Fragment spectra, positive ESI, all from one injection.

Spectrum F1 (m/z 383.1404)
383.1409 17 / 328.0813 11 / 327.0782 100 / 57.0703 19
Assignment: Tentatively (2-tert-butylphenyl) diphenyl phosphate, CC(C)(C)c1ccccc1OP(=O)(Oc1ccccc1)Oc1ccccc1 or a related isomer (C22H23O4P, [M+H]+). (p = 0.51). Retention 4.2 min.
Annotated peaks: 383.1409 precursor | 327.0782 C18H16O4P+ (C4H8 lost) | 57.0703 C4H9+
Chance of each structure for C22H23O4P [M+H]+: (2-tert-butylphenyl) diphenyl phosphate, CC(C)(C)c1ccccc1OP(=O)(Oc1ccccc1)Oc1ccccc1: 0.31 | (4-tert-butylphenyl) diphenyl phosphate, CC(C)(C)c1ccc(OP(=O)(Oc2ccccc2)Oc2ccccc2)cc1: 0.22 | other: 0.47

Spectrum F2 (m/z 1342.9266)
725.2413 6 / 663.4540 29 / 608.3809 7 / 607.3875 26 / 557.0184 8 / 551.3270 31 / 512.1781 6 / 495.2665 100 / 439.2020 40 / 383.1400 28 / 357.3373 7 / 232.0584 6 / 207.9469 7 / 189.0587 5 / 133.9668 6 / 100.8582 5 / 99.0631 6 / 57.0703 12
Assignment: [2M+NH4]+ of C42H63O4P, probably Tris(2,4-di-tert-butylphenyl)phosphate, CC(C)(C)c1ccc(OP(=O)(Oc2ccc(C(C)(C)C)cc2C(C)(C)C)Oc2ccc(C(C)(C)C)cc2C(C)(C)C)c(C(C)(C)C)c1. Likely class: Organic phosphoric acids and derivatives. This ion alone may not settle the call. (p = 0.71). Retention 4.2 min.
Annotated peaks: 383.1400 C22H24O4P+ | 357.3373 C22H45O3+ | 57.0703 C4H9+ (*C(C)(C)C)

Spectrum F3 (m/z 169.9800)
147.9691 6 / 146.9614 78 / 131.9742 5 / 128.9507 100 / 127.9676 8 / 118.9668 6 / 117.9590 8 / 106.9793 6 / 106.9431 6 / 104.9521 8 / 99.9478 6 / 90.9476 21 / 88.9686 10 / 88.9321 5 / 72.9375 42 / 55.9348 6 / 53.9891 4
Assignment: Reads as inorganic or metal-containing ion. (p = 0.80). Retention 4.7 min.

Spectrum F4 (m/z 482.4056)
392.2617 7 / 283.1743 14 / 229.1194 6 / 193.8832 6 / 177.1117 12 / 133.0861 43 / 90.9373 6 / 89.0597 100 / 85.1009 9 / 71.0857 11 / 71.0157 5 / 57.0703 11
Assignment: Ion C25H56NO7+, likely [M+NH4]+ of C25H52O7; structure open. Likely class: Organooxygen compounds. (p = 0.89). Retention 2.7 min.
Annotated peaks: 283.1743 C12H27O7+ (C13H29N lost) | 85.1009 C6H13+ | 71.0857 C5H11+ | 57.0703 C4H9+
Chance of each structure for C25H52O7 [M+NH4]+: CCCCCCCCCCCCCOCCOCCOCCOCCOCCOCCO: 0.28 | CCCCCCCCCCCC(C)OCCOCCOCCOCCOCCOCCO (in silico): 0.06 | other: 0.66

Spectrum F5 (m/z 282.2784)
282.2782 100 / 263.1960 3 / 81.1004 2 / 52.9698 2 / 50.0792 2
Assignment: Best ion formula, uncertain: C18H36NO+. Retention 5.0 min.

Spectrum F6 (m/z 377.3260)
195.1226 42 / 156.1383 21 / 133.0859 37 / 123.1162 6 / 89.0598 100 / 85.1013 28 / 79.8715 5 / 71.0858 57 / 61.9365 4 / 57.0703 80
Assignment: Tentatively 2-[2-[2-(2-tridecoxyethoxy)ethoxy]ethoxy]ethanol, CCCCCCCCCCCCCOCCOCCOCCOCCO or a related isomer (C21H44O5, [M+H]+). Likely class: Organooxygen compounds. (p = 0.57). Retention 2.7 min.
Annotated peaks: 195.1226 C8H19O5+ (C13H26 lost) | 123.1162 C9H15+ | 85.1013 C6H13+ | 71.0858 C5H11+ | 57.0703 C4H9+
Chance of each structure for C21H44O5 [M+H]+: 2-[2-[2-(2-tridecoxyethoxy)ethoxy]ethoxy]ethanol, CCCCCCCCCCCCCOCCOCCOCCOCCO: 0.57 | other: 0.43

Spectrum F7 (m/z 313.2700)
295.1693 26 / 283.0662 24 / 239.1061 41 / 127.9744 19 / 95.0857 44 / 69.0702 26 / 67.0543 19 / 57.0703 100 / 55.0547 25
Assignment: Not annotated. Retention 2.6 min.

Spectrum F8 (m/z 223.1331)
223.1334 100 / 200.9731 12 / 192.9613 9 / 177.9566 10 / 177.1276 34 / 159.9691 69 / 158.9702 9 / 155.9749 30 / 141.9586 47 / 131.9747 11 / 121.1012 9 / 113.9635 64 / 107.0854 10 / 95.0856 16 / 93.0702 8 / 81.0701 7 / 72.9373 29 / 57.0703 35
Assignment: Ion formula C13H19O3+; adduct and structure open. This scan alone may not settle the call. Some main peaks are unassigned, so the spectrum may be mixed. Retention 2.3 min.

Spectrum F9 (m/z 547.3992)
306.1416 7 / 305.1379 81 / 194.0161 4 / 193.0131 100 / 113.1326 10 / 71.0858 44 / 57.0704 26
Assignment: Ion C33H55O6+, likely [M+H]+ of C33H54O6; structure open. Likely class: Benzene and substituted derivatives. (p = 1.00). Retention 3.8 min.
Annotated peaks: 305.1379 C17H21O5+ | 193.0131 C9H5O5+ | 113.1326 C8H17+ | 71.0858 C5H11+ | 57.0704 C4H9+
Chance of each structure for C33H54O6 [M+H]+: Tris(2-ethylhexyl)trimellitate, CCCCC(CC)COC(=O)c1ccc(C(=O)OCC(CC)CCCC)c(C(=O)OCC(CC)CCCC)c1: 0.30 | tris(6-methylheptyl) benzene-1,2,4-tricarboxylate, CC(C)CCCCCOC(=O)c1ccc(C(=O)OCCCCCC(C)C)c(C(=O)OCCCCCC(C)C)c1: 0.12 | trioctyl benzene-1,2,4-tricarboxylate, CCCCCCCCOC(=O)c1ccc(C(=O)OCCCCCCCC)c(C(=O)OCCCCCCCC)c1: 0.11 | tris(2-ethylhexyl) benzene-1,2,3-tricarboxylate, CCCCC(CC)COC(=O)c1cccc(C(=O)OCC(CC)CCCC)c1C(=O)OCC(CC)CCCC: 0.04 | tris(6-methylheptyl) benzene-1,2,3-tricarboxylate, CC(C)CCCCCOC(=O)c1cccc(C(=O)OCCCCCC(C)C)c1C(=O)OCCCCCC(C)C: 0.04 | other: 0.39

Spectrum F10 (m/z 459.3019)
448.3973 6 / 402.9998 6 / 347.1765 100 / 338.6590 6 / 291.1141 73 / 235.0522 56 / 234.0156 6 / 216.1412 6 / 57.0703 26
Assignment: Ion C28H44O3P+, likely [M+H]+ of C28H43O3P; structure open. Likely class: Benzene and substituted derivatives. (p = 0.87). Retention 2.8 min.
Annotated peaks: 347.1765 C20H28O3P+ (C8H16 lost) | 291.1141 C16H20O3P+ (C12H24 lost) | 235.0522 C12H12O3P+ | 57.0703 C4H9+
Chance of each structure for C28H43O3P [M+H]+: bis(2,4-ditert-butylphenyl) hydrogen phosphite, CC(C)(C)c1ccc(OP(O)Oc2ccc(C(C)(C)C)cc2C(C)(C)C)c(C(C)(C)C)c1: 0.49 | bis(3,5-ditert-butylphenyl) hydrogen phosphite, CC(C)(C)c1cc(OP(O)Oc2cc(C(C)(C)C)cc(C(C)(C)C)c2)cc(C(C)(C)C)c1: 0.03 | bis(3,4-ditert-butylphenyl) hydrogen phosphite, CC(C)(C)c1ccc(OP(O)Oc2ccc(C(C)(C)C)c(C(C)(C)C)c2)cc1C(C)(C)C: 0.03 | other: 0.45

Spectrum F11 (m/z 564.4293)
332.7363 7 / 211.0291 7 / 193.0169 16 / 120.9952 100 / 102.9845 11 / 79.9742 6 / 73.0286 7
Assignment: Ion C30H62NO6S+, likely [M+NH4]+ of C30H58O6S; structure open. (p = 0.82). Retention 3.3 min.
Annotated peaks: 193.0169 C6H9O5S+ | 120.9952 C3H5O3S+ | 102.9845 C3H3O2S+ | 73.0286 C3H5O2+
Chance of each structure for C30H58O6S [M+NH4]+: Propanoic acid, 3,3'-sulfonylbis-, didodecyl ester, CCCCCCCCCCCCOC(=O)CCS(=O)(=O)CCC(=O)OCCCCCCCCCCCC: 0.46 | other: 0.54

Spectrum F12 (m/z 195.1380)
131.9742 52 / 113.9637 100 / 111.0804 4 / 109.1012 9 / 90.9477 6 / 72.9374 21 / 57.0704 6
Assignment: Ion C12H19O2+, likely [M+H]+ of C12H18O2; structure open. Some main peaks are unassigned, so the spectrum may be mixed. Retention 2.3 min.

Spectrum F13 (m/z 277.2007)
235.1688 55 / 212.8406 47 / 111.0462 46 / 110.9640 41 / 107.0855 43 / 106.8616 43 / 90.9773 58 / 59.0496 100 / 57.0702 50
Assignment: Ion formula C14H29O5+; adduct and structure open. This scan alone may not settle the call. Retention 2.4 min.

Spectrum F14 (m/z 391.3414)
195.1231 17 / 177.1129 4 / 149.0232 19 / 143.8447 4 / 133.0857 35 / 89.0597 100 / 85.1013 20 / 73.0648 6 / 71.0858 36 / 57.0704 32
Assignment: Tentatively 2-[2-[2-(2-tetradecoxyethoxy)ethoxy]ethoxy]ethanol, CCCCCCCCCCCCCCOCCOCCOCCOCCO or a related isomer (C22H46O5, [M+H]+). Likely class: Organooxygen compounds. (p = 0.64). Retention 2.8 min.
Annotated peaks: 195.1231 C8H19O5+ (C14H28 lost) | 85.1013 C6H13+ | 73.0648 C4H9O+ | 71.0858 C5H11+ | 57.0704 C4H9+
Chance of each structure for C22H46O5 [M+H]+: 2-[2-[2-(2-tetradecoxyethoxy)ethoxy]ethoxy]ethanol, CCCCCCCCCCCCCCOCCOCCOCCOCCO: 0.64 | other: 0.36

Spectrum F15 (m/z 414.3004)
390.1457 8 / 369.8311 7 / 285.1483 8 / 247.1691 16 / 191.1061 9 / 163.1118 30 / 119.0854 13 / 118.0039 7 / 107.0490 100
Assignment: Ion C26H40NO3+, likely [M+NH4]+ of C26H36O3; structure open. (p = 0.88). Retention 2.7 min.
Annotated peaks: 285.1483 C18H21O3+ (C8H19N lost) | 247.1691 C16H23O2+ (C10H17NO lost) | 191.1061 C12H15O2+ | 163.1118 C11H15O+ | 119.0854 C9H11+ | 107.0490 C7H7O+

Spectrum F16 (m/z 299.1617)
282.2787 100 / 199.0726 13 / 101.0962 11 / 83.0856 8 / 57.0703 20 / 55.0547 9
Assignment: [M+H]+ of C12H27O6P, probably Bis(2-butoxyethyl) hydrogen phosphate, CCCCOCCOP(=O)(O)OCCOCCCC. Some main peaks are unassigned, so the spectrum may be mixed. Retention 2.5 min.

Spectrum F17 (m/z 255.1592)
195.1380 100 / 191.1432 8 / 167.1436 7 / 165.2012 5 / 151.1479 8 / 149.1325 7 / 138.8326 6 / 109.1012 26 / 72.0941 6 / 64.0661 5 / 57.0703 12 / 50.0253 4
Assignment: Ion C14H23O4+, likely [M+H]+ of C14H22O4; structure open. (p = 0.86). Retention 2.2 min.
Annotated peaks: 195.1380 C12H19O2+ (C2H4O2 lost) | 191.1432 C13H19O+ (CH2O2 + H2O lost) | 167.1436 C11H19O+ (C3H4O3 lost) | 151.1479 C11H19+ (C3H4O4 lost) | 149.1325 C11H17+ (C3H6O4 lost) | 109.1012 C8H13+ (C6H10O4 lost) | 57.0703 C4H9+ (C10H14O4 lost)

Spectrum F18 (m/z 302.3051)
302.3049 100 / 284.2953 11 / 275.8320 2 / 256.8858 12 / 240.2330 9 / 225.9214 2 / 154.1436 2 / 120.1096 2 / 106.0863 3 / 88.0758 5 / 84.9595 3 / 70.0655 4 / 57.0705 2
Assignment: Ion C18H40NO2+, likely [M+H]+ of C18H39NO2; structure open. (p = 0.87). Retention 2.3 min.
Annotated peaks: 302.3049 precursor | 284.2953 C18H38NO+ (H2O lost) | 240.2330 C15H30NO+ (C3H10O lost) | 106.0863 C4H12NO2+ (C14H28 lost) | 88.0758 C4H10NO+ | 70.0655 C4H8N+ | 57.0705 C4H9+
Chance of each structure: 2,2'-(Tetradecylimino)diethanol, CCCCCCCCCCCCCCN(CCO)CCO as [M+H]+: 0.07 | stearic acid, CCCCCCCCCCCCCCCCCC(=O)O as [M+NH4]+: 0.07 | other: 0.86

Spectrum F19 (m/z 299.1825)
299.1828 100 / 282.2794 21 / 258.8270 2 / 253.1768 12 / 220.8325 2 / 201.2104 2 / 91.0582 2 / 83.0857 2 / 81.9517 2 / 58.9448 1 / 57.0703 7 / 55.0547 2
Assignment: Ion formula C14H28NaO5+; adduct and structure open. This ion alone may not settle the call. Retention 2.5 min.

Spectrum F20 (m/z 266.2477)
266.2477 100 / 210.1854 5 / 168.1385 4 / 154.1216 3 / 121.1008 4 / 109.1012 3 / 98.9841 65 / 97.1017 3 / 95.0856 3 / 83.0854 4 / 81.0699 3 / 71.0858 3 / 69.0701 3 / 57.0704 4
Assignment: Best ion formula, uncertain: C17H32NO+. Retention 2.5 min.

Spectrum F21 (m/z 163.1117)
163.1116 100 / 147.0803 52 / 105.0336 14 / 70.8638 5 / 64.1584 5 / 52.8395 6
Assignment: Ion C11H15O+, likely [M+H]+ of C11H14O; structure open. (p = 0.89). Retention 3.7 min.
Annotated peaks: 163.1116 precursor | 147.0803 C10H11O+ (CH4 lost) | 105.0336 C7H5O+ (C4H10 lost)

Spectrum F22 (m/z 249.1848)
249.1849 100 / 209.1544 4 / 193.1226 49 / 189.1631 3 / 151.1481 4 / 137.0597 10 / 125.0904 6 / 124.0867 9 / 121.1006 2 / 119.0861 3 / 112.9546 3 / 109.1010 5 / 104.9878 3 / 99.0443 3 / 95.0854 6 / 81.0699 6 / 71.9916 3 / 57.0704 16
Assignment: [M+H]+ of C16H24O2; best candidate, uncertain: 3',5'-Bis(tert-butyl)-4'-hydroxyacetophenone, CC(=O)c1cc(C(C)(C)C)c(O)c(C(C)(C)C)c1. (p = 0.68). Retention 2.6 min.
Annotated peaks: 249.1849 precursor | 209.1544 C13H21O2+ (C3H4 lost) | 193.1226 C12H17O2+ (C4H8 lost) | 189.1631 C14H21+ (C2H4O2 lost) | 151.1481 C11H19+ (C5H6O2 lost) | 137.0597 C8H9O2+ (C8H16 lost) | 121.1006 C9H13+ (C7H12O2 lost) | 119.0861 C9H11+ (C7H14O2 lost) | 109.1010 C8H13+ (C8H12O2 lost) | 99.0443 C5H7O2+ (C11H18 lost) | 95.0854 C7H11+ (C9H14O2 lost) | 81.0699 C6H9+ (C10H16O2 lost) | 57.0704 C4H9+ (C12H16O2 lost)
Chance of each structure for C16H24O2 [M+H]+: 3',5'-Bis(tert-butyl)-4'-hydroxyacetophenone, CC(=O)c1cc(C(C)(C)C)c(O)c(C(C)(C)C)c1: 0.68 | methyl 3,5-ditert-butylbenzoate, COC(=O)c1cc(C(C)(C)C)cc(C(C)(C)C)c1: 0.06 | 3,5-ditert-butyl-2-methoxybenzaldehyde, COc1c(C=O)cc(C(C)(C)C)cc1C(C)(C)C: 0.04 | other: 0.22

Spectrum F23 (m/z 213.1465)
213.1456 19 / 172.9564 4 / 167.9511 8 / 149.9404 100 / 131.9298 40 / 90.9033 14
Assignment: Reads as inorganic or metal-containing ion. (p = 0.80). Retention 2.3 min.

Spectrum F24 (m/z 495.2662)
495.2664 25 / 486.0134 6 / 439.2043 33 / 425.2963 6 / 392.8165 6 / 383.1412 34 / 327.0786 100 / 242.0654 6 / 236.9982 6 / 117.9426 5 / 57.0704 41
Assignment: Ion C30H40O4P+, likely [M+H]+ of C30H39O4P; structure open. (p = 0.88). Retention 4.2 min.
Annotated peaks: 495.2664 precursor | 439.2043 C26H32O4P+ (C4H8 lost) | 383.1412 C22H24O4P+ (C8H16 lost) | 327.0786 C18H16O4P+ (C12H24 lost) | 57.0704 C4H9+
Chance of each structure for C30H39O4P [M+H]+: tris(4-tert-butylphenyl) phosphate, CC(C)(C)c1ccc(OP(=O)(Oc2ccc(C(C)(C)C)cc2)Oc2ccc(C(C)(C)C)cc2)cc1: 0.23 | Tris(tert-butylphenyl) phosphate, CC(C)(C)c1ccccc1OP(=O)(Oc1ccccc1C(C)(C)C)Oc1ccccc1C(C)(C)C: 0.08 | other: 0.69

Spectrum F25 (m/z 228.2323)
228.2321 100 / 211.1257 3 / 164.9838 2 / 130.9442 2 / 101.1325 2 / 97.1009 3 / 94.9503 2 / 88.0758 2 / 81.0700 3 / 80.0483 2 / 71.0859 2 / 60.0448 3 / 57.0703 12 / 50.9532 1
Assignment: Ion C14H30NO+, likely [M+H]+ of C14H29NO; structure open. (p = 0.89). Retention 2.6 min.
Annotated peaks: 228.2321 precursor | 101.1325 C7H17+ (C7H13NO lost) | 97.1009 C7H13+ (C7H17NO lost) | 88.0758 C4H10NO+ (C10H20 lost) | 81.0700 C6H9+ (C8H21NO lost) | 71.0859 C5H11+ (C9H19NO lost) | 60.0448 C2H6NO+ (C12H24 lost) | 57.0703 C4H9+ (C10H21NO lost)
Chance of each structure for C14H29NO [M+H]+: Tetradecanamide, CCCCCCCCCCCCCC(N)=O: 0.43 | N-dodecylacetamide, CCCCCCCCCCCCNC(C)=O: 0.11 | N-decylbutanamide, CCCCCCCCCCNC(=O)CCC: 0.08 | other: 0.38

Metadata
Acquired on: Q Exactive
Sample: method: C18 positive mode Q Exactive; run type: blank
Dataset: ONR Primary - Human-Plasma
